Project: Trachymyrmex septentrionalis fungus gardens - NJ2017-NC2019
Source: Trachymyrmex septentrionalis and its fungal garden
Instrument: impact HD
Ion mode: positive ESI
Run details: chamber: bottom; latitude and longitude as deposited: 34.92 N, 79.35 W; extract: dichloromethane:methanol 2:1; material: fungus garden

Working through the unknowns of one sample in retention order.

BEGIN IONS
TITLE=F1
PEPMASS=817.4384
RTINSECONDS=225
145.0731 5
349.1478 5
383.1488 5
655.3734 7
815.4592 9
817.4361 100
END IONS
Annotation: Tentative composition C44H58N8NaO6+. (p = 0.54).
Candidates for C44H58N8O6 [M+Na]+, with the chance of each: CC(C)C(NC(=O)N(C)Cc1ccccn1)C(=O)NC(Cc1ccccc1)C(O)C(O)C(Cc1ccccc1)NC(=O)C(NC(=O)N(C)Cc1ccccn1)C(C)C 48% | none of these 52%
Annotated peaks: 145.0731: C7H10N2Na+ | 349.1478: C14H22N4NaO5+ | 817.4361: precursor

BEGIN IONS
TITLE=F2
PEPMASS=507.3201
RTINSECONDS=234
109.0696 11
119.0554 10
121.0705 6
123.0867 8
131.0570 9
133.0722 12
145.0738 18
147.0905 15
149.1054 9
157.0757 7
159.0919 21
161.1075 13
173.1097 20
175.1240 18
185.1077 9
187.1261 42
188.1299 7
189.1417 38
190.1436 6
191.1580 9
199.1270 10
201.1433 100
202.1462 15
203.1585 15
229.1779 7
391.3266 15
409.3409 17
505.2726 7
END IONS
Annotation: Low-mass fragments fit 161.1075 C10H13N2+, 159.0919 C10H11N2+, 157.0757 C10H9N2+. Often a marker: 159.0919 (tryptophan immonium); isomers are possible.

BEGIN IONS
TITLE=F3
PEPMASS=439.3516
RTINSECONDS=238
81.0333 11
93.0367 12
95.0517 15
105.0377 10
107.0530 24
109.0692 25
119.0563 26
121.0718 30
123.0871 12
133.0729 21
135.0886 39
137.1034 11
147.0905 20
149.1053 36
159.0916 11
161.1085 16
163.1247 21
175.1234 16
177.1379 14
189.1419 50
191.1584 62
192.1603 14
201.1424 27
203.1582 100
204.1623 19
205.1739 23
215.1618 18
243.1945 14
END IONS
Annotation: Low-mass fragments fit 159.0916 C10H11N2+, 81.0333 C5H5O+.

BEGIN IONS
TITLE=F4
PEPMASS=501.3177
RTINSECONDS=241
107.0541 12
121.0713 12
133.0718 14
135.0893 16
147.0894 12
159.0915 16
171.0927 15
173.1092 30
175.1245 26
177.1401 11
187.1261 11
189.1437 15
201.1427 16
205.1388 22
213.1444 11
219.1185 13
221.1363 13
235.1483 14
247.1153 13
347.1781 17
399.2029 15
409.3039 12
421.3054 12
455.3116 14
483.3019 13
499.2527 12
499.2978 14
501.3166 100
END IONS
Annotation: Neutral losses: CH2O2 to 455.3116. Low-mass fragments fit 159.0915 C10H11N2+. Often a marker: 159.0915 (tryptophan immonium); isomers are possible.

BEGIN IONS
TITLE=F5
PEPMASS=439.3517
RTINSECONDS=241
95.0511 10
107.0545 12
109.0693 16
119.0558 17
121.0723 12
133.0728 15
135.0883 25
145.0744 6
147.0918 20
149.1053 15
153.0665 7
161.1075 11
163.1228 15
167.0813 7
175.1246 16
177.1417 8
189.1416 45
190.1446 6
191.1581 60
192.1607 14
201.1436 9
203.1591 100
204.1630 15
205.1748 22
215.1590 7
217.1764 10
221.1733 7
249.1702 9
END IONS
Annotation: Low-mass fragments fit 167.0813 C8H11N2O2+, 163.1228 C10H15N2+, 161.1075 C10H13N2+, 147.0918 C9H11N2+.

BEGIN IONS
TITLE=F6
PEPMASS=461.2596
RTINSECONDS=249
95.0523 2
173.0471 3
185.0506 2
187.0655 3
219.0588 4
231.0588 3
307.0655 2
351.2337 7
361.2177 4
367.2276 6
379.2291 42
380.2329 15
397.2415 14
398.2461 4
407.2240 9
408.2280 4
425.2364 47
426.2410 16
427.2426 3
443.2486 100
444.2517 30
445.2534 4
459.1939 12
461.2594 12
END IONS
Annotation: Neutral losses: H2O to 443.2486, 2 H2O to 425.2364, CH2O2 + H2O to 397.2415.

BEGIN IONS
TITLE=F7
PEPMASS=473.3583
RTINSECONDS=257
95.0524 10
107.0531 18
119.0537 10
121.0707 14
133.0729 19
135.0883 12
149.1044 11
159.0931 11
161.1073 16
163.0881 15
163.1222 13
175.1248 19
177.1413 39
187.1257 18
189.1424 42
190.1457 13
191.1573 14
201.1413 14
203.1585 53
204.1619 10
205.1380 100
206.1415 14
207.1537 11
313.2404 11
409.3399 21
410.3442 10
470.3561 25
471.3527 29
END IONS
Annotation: Low-mass fragments fit 161.1073 C10H13N2+.

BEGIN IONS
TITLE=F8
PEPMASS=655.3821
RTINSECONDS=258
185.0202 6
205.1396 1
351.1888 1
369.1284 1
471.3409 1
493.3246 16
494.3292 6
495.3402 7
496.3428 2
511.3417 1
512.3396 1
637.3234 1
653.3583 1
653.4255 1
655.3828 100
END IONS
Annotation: Ion C36H56NaO9+, likely [M+Na]+ of C36H56O9; structure open.
